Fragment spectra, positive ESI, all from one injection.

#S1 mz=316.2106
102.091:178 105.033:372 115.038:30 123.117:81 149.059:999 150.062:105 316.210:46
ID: C16H30NO5+; most likely C16H29NO5 as [M+H]+. No structure assigned. This scan alone may not settle the call. Estimated probability 0.80. Eluted at 2.4 min.
Assigned peaks: 102.091 = C5H12NO+ | 105.033 = C7H5O+ | 123.117 = C9H15+ loss of C7H15NO5 | 149.059 = C9H9O2+ loss of C7H21NO3 | 316.210 = C16H30NO5+ (precursor)
Structure candidates for C16H29NO5 [M+H]+, most likely first: COC(=O)CCC(=O)OCCN1C(C)(C)CC(O)CC1(C)C, p=0.09 | CC1(C)CC(OC(=O)CCCC(=O)O)CC(C)(C)N1CCO (in silico), p=0.03 | something else, p=0.88

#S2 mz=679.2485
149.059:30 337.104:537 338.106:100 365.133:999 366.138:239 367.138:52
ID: Formula candidates: C29H43O18+ (100% of fragment height). Eluted at 2.4 min.

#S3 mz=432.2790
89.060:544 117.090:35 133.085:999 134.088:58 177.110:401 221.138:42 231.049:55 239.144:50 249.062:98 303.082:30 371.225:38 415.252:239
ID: [M+NH4]+ of C18H38O10, probably Nonaethylene glycol, OCCOCCOCCOCCOCCOCCOCCOCCOCCO. Likely class: Organooxygen compounds. Estimated probability 0.86. Eluted at 3.0 min.
Assigned peaks: 89.060 = C4H9O2+ | 133.085 = C6H13O3+ | 221.138 = C10H21O5+ | 415.252 = C18H39O10+ loss of NH3
Structure candidates for C18H38O10 [M+NH4]+, most likely first: Nonaethylene glycol, OCCOCCOCCOCCOCCOCCOCCOCCOCCO, p=0.86 | something else, p=0.14

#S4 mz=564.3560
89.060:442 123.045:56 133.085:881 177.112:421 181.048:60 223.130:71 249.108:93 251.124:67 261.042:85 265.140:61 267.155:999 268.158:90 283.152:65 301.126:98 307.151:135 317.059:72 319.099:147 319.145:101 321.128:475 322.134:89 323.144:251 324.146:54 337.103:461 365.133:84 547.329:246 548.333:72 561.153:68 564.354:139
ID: [M+NH4]+ of C24H50O13, probably dodecaethylene glycol, OCCOCCOCCOCCOCCOCCOCCOCCOCCOCCOCCOCCO. Eluted at 3.3 min.

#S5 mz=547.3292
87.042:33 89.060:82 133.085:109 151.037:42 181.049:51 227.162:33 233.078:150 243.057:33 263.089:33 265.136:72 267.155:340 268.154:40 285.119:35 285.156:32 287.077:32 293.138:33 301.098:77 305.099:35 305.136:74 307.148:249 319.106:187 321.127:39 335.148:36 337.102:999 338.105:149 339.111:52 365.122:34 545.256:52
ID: [M+H]+ of C24H50O13; best candidate, uncertain: dodecaethylene glycol, OCCOCCOCCOCCOCCOCCOCCOCCOCCOCCOCCOCCO. This scan alone may not settle the call. Estimated probability 0.69. Eluted at 3.4 min.
Assigned peaks: 89.060 = C4H9O2+ | 133.085 = C6H13O3+ | 181.049 = C9H9O4+ | 337.102 = C9H21O13+
Structure candidates for C24H50O13 [M+H]+, most likely first: dodecaethylene glycol, OCCOCCOCCOCCOCCOCCOCCOCCOCCOCCOCCOCCO, p=0.69 | something else, p=0.31

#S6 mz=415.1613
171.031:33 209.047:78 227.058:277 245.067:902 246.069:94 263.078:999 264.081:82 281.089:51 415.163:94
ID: Ion formula probably C19H27O10+. May be an in-source fragment. Estimated probability 0.65. Eluted at 3.5 min.
Assigned peaks: 209.047 = C10H9O5+ | 227.058 = C10H11O6+ loss of C9H16O4 | 245.067 = C10H13O7+ loss of C9H14O3 | 263.078 = C10H15O8+ loss of C9H12O2 | 281.089 = C10H17O9+ loss of C9H10O | 415.163 = C19H27O10+ (precursor)

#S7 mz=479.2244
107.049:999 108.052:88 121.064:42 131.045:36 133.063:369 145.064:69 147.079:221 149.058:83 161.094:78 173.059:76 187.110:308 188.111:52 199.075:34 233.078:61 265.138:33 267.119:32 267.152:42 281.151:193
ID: Tentatively OCC1OC(OC(CCc2ccc(O)cc2)CC(O)CCc2ccc(O)cc2)C(O)C(O)C1O or a related isomer (C25H34O9, [M+H]+). Estimated probability 0.51. Eluted at 3.7 min.
Assigned peaks: 107.049 = C7H7O+ | 121.064 = C8H9O+ | 145.064 = C10H9O+ | 147.079 = C10H11O+ | 149.058 = C9H9O2+ | 173.059 = C11H9O2+ | 187.110 = C13H15O+ | 281.151 = C19H21O2+ loss of C6H14O7
Structure candidates for C25H34O9 [M+H]+, most likely first: OCC1OC(OC(CCc2ccc(O)cc2)CC(O)CCc2ccc(O)cc2)C(O)C(O)C1O, p=0.24 | something else, p=0.76

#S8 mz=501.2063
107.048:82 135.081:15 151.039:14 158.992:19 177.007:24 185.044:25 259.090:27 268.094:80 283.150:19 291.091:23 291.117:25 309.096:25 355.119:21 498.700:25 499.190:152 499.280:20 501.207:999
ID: Ion formula probably C25H34NaO9+. This scan alone may not settle the call. Eluted at 3.7 min.

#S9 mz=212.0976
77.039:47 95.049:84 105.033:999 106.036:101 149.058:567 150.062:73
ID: [M+H]+ of C11H14O4; best candidate, uncertain: 2-(2-Hydroxyethoxy)ethyl benzoate, O=C(OCCOCCO)c1ccccc1. The selected precursor is its M+1 isotope peak. Estimated probability 0.58. Eluted at 3.7 min.

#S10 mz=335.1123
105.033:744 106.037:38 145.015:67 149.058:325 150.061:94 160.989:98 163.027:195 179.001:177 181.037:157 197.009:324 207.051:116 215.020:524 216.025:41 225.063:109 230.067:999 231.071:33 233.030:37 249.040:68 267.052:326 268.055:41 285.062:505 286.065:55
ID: Reads as metal adduct ion. Estimated probability 0.52. Eluted at 3.7 min.

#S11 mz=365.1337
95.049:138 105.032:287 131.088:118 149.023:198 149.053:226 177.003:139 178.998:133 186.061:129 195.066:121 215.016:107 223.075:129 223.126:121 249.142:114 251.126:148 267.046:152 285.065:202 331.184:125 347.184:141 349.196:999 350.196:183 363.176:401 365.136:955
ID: Ion formula probably C20H22NaO5+. This scan alone may not settle the call. Eluted at 3.8 min.

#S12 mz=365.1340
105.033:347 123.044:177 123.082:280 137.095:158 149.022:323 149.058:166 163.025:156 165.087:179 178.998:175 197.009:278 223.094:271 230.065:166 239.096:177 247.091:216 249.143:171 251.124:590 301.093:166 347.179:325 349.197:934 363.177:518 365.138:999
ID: Ion formula probably C20H22NaO5+. This scan alone may not settle the call. Eluted at 3.8 min.

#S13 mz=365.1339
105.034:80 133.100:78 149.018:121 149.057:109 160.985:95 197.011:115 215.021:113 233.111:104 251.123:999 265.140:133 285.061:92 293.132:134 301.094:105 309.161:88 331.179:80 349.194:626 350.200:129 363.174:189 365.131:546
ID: Ion formula probably C20H22NaO5+. This scan alone may not settle the call. Eluted at 3.8 min.

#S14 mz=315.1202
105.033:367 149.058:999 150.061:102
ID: [M+H]+ of C18H18O5, probably Diethylene glycol dibenzoate, O=C(OCCOCCOC(=O)c1ccccc1)c1ccccc1. This scan alone may not settle the call. Estimated probability 0.78. Eluted at 3.8 min.
Assigned peaks: 105.033 = C7H5O+ benzoyl | 149.058 = C9H9O2+ loss of C9H10O3
Structure candidates for C18H18O5 [M+H]+, most likely first: Diethylene glycol dibenzoate, O=C(OCCOCCOC(=O)c1ccccc1)c1ccccc1, p=0.78 | something else, p=0.22

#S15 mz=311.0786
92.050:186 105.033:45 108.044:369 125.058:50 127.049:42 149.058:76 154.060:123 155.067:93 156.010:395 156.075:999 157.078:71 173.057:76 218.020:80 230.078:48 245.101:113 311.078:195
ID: [M+H]+ of C12H14N4O4S, probably Sulfadimethoxine, COc1cc(NS(=O)(=O)c2ccc(N)cc2)nc(OC)n1. Likely class: Benzene and substituted derivatives. Estimated probability 0.79. Eluted at 3.9 min.
Assigned peaks: 92.050 = C6H6N+ | 105.033 = C7H5O+ | 108.044 = C6H6NO+ | 127.049 = C5H7N2O2+ loss of C7H8N2O2S | 149.058 = C4H9N2O4+ loss of C8H6N2S | 154.060 = C6H8N3O2+ loss of C6H7NO2S | 156.075 = C6H10N3O2+ loss of C6H5NO2S | 173.057 = C6H9N2O4+ loss of C6H6N2S | 245.101 = C12H13N4O2+ loss of H2O2S | 311.078 = C12H15N4O4S+ (precursor)
Structure candidates for C12H14N4O4S [M+H]+, most likely first: Sulfadimethoxine, COc1cc(NS(=O)(=O)c2ccc(N)cc2)nc(OC)n1, p=0.79 | sulphamoprine, COc1cc(OC)nc(NS(=O)(=O)c2ccc(N)cc2)n1, p=0.09 | Sulfadoxine, COc1ncnc(NS(=O)(=O)c2ccc(N)cc2)c1OC, p=0.05 | something else, p=0.07

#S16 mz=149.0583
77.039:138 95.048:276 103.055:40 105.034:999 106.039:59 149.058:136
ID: Ion formula probably C9H9O2+. This scan alone may not settle the call. Estimated probability 0.78. Eluted at 4.0 min.
Assigned peaks: 77.039 = C6H5+ loss of C3H4O2 | 95.048 = C6H7O+ loss of C3H2O | 103.055 = C8H7+ loss of CH2O2 | 105.034 = C7H5O+ loss of C2H4O | 149.058 = C9H9O2+ (precursor)
Structure candidates, most likely first: 2-Hydroxyethyl benzoate, O=C(OCCO)c1ccccc1 as [M+H-H2O]+, p=0.17 | Vinyl benzoate, C=COC(=O)c1ccccc1 as [M+H]+, p=0.12 | something else, p=0.71

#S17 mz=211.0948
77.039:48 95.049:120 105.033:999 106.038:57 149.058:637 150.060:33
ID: [M+H]+ of C11H14O4, probably 2-(2-Hydroxyethoxy)ethyl benzoate, O=C(OCCOCCO)c1ccccc1. Likely class: Benzene and substituted derivatives. Estimated probability 0.75. Eluted at 4.1 min.
Assigned peaks: 77.039 = C6H5+ phenyl | 95.049 = C6H7O+ loss of C5H8O3 | 105.033 = C7H5O+ benzoyl
Structure candidates for C11H14O4 [M+H]+, most likely first: 2-(2-Hydroxyethoxy)ethyl benzoate, O=C(OCCOCCO)c1ccccc1, p=0.75 | something else, p=0.25

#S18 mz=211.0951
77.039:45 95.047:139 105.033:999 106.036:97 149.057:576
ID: [M+H]+ of C11H14O4, probably 2-(2-Hydroxyethoxy)ethyl benzoate, O=C(OCCOCCO)c1ccccc1. Likely class: Benzene and substituted derivatives. Estimated probability 0.74. Eluted at 4.1 min.
Assigned peaks: 77.039 = C6H5+ phenyl | 95.047 = C6H7O+ loss of C5H8O3 | 105.033 = C7H5O+ benzoyl
Structure candidates for C11H14O4 [M+H]+, most likely first: 2-(2-Hydroxyethoxy)ethyl benzoate, O=C(OCCOCCO)c1ccccc1, p=0.74 | something else, p=0.26

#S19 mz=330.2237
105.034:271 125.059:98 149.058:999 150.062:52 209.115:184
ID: Ion formula probably C17H32NO5+. This scan alone may not settle the call. Much of the strong signal is not assigned to this ion. Eluted at 4.3 min.

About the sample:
Organism: Homo sapiens
Instrument: maXis
Preparation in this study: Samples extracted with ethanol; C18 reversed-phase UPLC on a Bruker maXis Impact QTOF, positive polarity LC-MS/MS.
Material: skin swab
Method: C18 RP-UPLC maXis Impact positive mode
Clinical group: healthy late preterm infant
Accession: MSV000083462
